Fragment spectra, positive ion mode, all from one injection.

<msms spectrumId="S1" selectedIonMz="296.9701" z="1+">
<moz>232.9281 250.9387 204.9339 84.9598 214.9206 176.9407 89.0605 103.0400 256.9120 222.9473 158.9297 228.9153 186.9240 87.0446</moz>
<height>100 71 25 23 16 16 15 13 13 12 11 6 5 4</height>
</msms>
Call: Likely inorganic or metal-containing ion. Estimated probability 0.80. tR 1.6 min.

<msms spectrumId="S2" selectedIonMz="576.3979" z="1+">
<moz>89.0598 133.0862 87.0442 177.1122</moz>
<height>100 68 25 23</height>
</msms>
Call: Ion C26H58NO12+, likely [M+NH4]+ of C26H54O12; structure open. Likely class: Organooxygen compounds. Estimated probability 0.84. tR 3.0 min.
Peak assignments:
  87.0442 = C4H7O2+
  89.0598 = C4H9O2+
  133.0862 = C6H13O3+
  177.1122 = C8H17O4+
Ranked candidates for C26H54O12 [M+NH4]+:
  CCCCOCCOCCOCCOCCOCCOCCOCCOCCOCCOCCOCCO, p=20%
  CC(C)(C)OCCOCCOCCOCCOCCOCCOCCOCCOCCOCCOCCO (in silico), p=4%
  other, p=76%

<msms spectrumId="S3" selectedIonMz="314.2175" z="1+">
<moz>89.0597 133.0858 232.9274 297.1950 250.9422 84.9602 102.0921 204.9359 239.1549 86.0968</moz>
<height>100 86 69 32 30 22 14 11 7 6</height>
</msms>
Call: [M+NH4]+ of C13H28O7; best candidate, uncertain: hexaethylene glycol monomethyl ether, COCCOCCOCCOCCOCCOCCO. Estimated probability 0.52. tR 1.9 min.
Peak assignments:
  89.0597 = C4H9O2+
  133.0858 = C6H13O3+
Ranked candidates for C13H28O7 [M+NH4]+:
  hexaethylene glycol monomethyl ether, COCCOCCOCCOCCOCCOCCO, p=52%
  OCCCOCCOCCOCCOCCOCCO, p=10%
  other, p=38%

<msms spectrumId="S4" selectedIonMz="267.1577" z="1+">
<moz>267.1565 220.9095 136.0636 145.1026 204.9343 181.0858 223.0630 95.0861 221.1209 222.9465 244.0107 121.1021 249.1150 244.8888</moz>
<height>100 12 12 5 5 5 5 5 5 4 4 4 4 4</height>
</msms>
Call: Ion formula probably C13H24NaO4+. The call may need more than this one scan. tR 2.5 min.

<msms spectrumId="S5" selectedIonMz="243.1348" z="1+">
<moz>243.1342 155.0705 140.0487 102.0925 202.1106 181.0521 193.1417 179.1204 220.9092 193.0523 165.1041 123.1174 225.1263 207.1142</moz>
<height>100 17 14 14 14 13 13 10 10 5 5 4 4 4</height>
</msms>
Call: Ion formula probably C11H19N2O4+. This scan alone may not settle the call. tR 1.2 min.

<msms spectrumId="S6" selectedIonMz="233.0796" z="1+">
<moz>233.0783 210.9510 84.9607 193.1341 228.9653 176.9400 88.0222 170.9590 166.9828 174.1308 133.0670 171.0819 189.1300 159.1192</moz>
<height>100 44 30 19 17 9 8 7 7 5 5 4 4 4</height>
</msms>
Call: Likely inorganic or metal-containing ion. This scan alone may not settle the call. Estimated probability 0.78. tR 2.9 min.

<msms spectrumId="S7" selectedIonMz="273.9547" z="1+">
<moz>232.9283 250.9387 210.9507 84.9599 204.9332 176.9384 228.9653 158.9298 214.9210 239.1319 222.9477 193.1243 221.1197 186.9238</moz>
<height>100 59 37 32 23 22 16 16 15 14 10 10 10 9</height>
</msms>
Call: Likely inorganic or metal-containing ion. Estimated probability 0.80. tR 2.6 min.

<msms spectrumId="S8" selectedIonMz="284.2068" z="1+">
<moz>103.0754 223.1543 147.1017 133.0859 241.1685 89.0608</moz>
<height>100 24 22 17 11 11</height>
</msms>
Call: [M+NH4]+ of C12H26O6; best candidate, uncertain: 2,5,8,11,14,17-Hexaoxaoctadecane, COCCOCCOCCOCCOCCOC. Estimated probability 0.54. tR 1.9 min.
Peak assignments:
  103.0754 = C5H11O2+
  133.0859 = C6H13O3+
  147.1017 = C7H15O3+
  223.1543 = C10H23O5+ (loss of C2H7NO)
Ranked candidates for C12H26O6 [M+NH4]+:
  2,5,8,11,14,17-Hexaoxaoctadecane, COCCOCCOCCOCCOCCOC, p=54%
  other, p=46%

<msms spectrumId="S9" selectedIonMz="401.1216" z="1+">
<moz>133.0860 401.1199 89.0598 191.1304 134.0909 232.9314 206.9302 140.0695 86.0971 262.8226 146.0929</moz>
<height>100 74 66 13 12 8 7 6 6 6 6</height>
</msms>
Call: Ion C19H22NaO8+, likely [M+Na]+ of C19H22O8; structure open. This scan alone may not settle the call. Estimated probability 0.90. tR 2.8 min.
Peak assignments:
  89.0598 = C4H9O2+
  133.0860 = C6H13O3+
  401.1199 = precursor
Ranked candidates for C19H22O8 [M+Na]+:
  COc1cc(CO)cc(OC)c1OC(CO)C(O)c1ccc2c(c1)OCO2 (in silico), p=6%
  COc1cc(C(=O)C(CO)Oc2c(OC)cc(CO)cc2OC)ccc1O (in silico), p=5%
  other, p=89%

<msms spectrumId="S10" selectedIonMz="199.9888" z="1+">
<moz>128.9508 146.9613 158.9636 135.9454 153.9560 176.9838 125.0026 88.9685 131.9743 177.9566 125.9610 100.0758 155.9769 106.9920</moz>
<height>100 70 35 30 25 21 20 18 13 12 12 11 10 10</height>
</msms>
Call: Likely inorganic or metal-containing ion. Estimated probability 0.80. tR 1.6 min.

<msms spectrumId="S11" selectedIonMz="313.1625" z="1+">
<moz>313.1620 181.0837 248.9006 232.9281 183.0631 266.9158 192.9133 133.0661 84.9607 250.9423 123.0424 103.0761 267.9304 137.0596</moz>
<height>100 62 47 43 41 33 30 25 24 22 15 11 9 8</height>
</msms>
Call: Ion formula probably C14H26NaO6+. This scan alone may not settle the call. tR 2.5 min.

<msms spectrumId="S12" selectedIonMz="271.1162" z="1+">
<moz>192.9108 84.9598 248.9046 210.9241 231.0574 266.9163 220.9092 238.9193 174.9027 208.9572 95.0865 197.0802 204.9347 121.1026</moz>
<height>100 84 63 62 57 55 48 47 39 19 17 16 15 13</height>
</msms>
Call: Likely inorganic or metal-containing ion. Estimated probability 0.80. tR 2.3 min.

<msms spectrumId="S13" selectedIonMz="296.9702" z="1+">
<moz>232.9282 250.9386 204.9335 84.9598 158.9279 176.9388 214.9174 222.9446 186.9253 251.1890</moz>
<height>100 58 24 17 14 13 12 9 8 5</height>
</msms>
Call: Likely inorganic or metal-containing ion. Estimated probability 0.80. tR 2.4 min.

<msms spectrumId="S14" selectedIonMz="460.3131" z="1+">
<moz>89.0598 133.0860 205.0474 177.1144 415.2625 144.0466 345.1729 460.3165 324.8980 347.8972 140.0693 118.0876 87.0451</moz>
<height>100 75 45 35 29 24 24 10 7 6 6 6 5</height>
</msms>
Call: Ion formula probably C20H46NO10+. Likely class: Organooxygen compounds. This scan alone may not settle the call. Estimated probability 0.87. tR 2.1 min.
Peak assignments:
  87.0451 = C4H7O2+
  89.0598 = C4H9O2+
  133.0860 = C6H13O3+
  177.1144 = C11H15NO+•
  460.3165 = precursor

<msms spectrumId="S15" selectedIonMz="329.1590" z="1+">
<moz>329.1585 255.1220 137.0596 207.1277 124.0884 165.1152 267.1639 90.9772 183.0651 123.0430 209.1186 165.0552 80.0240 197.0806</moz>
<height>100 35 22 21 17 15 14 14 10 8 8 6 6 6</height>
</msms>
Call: Ion formula probably C14H26NaO7+. This scan alone may not settle the call. tR 2.7 min.

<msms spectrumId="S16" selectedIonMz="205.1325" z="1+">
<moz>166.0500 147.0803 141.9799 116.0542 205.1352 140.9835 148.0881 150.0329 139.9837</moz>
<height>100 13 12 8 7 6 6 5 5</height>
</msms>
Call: Ion formula probably C10H18N2NaO+. This scan alone may not settle the call. Much of the strong signal is not assigned to this ion. tR 3.1 min.

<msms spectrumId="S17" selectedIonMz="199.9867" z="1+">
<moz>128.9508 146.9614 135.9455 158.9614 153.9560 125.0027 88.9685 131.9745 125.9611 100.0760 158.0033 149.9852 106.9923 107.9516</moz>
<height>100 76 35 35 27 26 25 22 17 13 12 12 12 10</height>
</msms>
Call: Likely inorganic or metal-containing ion. Estimated probability 0.80. tR 2.5 min.

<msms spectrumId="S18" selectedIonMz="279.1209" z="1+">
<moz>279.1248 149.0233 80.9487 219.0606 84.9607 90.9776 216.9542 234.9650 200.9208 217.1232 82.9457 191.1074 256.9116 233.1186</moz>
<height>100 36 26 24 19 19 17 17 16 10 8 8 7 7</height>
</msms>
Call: No formula scored well. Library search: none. tR 2.6 min.

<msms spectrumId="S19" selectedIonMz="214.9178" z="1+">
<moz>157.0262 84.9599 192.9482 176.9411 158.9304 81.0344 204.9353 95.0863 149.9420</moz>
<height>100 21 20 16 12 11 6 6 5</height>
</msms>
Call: Likely inorganic or metal-containing ion. Estimated probability 0.80. tR 0.6 min.

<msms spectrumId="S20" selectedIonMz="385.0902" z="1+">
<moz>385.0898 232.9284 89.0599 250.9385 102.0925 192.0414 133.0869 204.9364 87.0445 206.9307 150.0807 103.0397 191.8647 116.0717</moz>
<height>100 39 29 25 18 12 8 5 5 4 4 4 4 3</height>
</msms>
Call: Ion formula C18H18NaO8+; adduct and structure open. Another ion of the same compound would help confirm this. tR 2.7 min.

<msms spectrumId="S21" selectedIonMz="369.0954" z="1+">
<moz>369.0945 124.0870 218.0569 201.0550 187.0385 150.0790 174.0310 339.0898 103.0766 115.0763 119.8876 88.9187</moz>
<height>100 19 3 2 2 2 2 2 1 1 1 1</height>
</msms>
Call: Ion formula C18H18NaO7+; adduct and structure open. Another ion of the same compound would help confirm this. tR 3.0 min.

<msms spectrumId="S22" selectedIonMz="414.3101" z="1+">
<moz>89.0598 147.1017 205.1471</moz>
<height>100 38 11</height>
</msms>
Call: Fragments with one fitting formula: 147.1017 C7H15O3+, 89.0598 C4H9O2+. Possible markers: 89.0598 (polyethylene glycol unit). No formula scored well. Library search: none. tR 3.0 min.

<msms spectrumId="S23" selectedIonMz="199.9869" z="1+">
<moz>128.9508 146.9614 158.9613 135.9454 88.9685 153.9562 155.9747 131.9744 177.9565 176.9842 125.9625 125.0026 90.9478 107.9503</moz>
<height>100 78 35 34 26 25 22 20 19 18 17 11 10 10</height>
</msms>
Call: Likely inorganic or metal-containing ion. Estimated probability 0.80. tR 0.5 min.

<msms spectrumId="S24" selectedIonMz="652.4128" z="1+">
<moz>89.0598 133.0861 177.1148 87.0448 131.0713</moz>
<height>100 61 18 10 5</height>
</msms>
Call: [M+NH4]+ of C28H58O15, probably HO-PEG14-OH, OCCOCCOCCOCCOCCOCCOCCOCCOCCOCCOCCOCCOCCOCCO. Likely class: Organooxygen compounds. Estimated probability 0.86. tR 2.5 min.
Peak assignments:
  87.0448 = C4H7O2+
  89.0598 = C4H9O2+ (*CCOCCO)
  131.0713 = C6H11O3+
  133.0861 = C6H13O3+ (*CCOCCOCCO)
  177.1148 = C11H15NO+•
Ranked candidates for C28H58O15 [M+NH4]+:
  HO-PEG14-OH, OCCOCCOCCOCCOCCOCCOCCOCCOCCOCCOCCOCCOCCOCCO, p=86%
  other, p=14%

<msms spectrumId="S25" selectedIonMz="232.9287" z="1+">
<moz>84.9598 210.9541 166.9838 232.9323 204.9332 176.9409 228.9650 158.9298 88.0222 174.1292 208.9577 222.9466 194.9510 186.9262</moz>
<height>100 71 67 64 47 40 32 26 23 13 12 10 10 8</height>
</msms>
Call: Likely inorganic or metal-containing ion. Estimated probability 0.80. tR 1.7 min.

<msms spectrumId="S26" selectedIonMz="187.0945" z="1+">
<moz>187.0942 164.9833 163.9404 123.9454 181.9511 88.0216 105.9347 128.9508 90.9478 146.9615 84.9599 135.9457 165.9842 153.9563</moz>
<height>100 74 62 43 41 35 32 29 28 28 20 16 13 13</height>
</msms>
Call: Likely inorganic or metal-containing ion. Estimated probability 0.80. tR 0.7 min.

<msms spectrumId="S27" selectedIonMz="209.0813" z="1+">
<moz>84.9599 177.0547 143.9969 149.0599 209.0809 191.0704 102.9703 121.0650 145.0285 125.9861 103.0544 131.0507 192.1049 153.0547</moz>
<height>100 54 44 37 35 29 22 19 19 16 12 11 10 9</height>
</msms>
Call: Ion formula C11H13O4+; adduct and structure open. This scan alone may not settle the call. tR 2.7 min.

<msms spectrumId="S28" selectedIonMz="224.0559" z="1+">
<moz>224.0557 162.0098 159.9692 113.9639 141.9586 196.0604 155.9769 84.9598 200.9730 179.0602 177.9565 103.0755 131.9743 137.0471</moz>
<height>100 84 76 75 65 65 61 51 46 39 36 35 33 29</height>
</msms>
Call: Ion formula probably C10H10NO5+. This scan alone may not settle the call. Much of the strong signal is not assigned to this ion. tR 2.0 min.

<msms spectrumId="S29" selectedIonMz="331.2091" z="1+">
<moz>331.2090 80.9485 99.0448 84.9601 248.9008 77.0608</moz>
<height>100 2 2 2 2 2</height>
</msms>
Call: Ion formula probably C15H32NaO6+. Another ion of the same compound would help confirm this. tR 2.9 min.

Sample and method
Organism: Zea mays
Instrument: Q-Exactive
Preparation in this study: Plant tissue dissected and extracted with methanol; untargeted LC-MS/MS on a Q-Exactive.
Material: corn plant tissue
Treatment: untreated control
Extract: methanol
Project: Corn-Bacillus Interaction V
Tags: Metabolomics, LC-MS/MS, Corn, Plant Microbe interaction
